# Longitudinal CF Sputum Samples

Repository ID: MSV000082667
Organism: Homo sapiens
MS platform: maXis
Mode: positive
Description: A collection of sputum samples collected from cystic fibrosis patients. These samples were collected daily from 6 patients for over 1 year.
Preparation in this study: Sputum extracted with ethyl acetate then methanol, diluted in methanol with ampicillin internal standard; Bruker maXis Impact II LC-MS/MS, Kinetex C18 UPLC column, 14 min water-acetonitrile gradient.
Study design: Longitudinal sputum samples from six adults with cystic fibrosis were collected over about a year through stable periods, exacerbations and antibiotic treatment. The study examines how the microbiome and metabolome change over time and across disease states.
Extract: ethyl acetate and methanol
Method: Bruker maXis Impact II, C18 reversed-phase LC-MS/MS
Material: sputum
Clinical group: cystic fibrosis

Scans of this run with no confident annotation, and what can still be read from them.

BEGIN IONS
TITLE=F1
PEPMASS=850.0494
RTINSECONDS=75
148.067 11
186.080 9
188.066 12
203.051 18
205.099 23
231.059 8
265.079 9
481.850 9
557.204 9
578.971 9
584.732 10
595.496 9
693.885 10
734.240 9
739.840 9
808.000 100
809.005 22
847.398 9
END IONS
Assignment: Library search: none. No confident formula.

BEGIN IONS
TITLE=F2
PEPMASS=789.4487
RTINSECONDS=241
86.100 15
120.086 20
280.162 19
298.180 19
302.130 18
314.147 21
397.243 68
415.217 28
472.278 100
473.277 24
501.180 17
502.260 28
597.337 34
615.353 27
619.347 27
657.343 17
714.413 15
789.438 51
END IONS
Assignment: C38H61N8O10+; most likely C38H60N8O10 as [M+H]+. No structure assigned. Likely class: Polypeptides. This scan alone may not settle the call.

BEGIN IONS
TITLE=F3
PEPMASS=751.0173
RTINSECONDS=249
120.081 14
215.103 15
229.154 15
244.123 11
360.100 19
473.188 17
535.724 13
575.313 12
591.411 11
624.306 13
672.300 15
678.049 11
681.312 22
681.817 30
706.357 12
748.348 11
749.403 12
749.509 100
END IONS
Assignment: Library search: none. No confident formula. Fragments with one fitting formula: 120.081 C8H10N+.
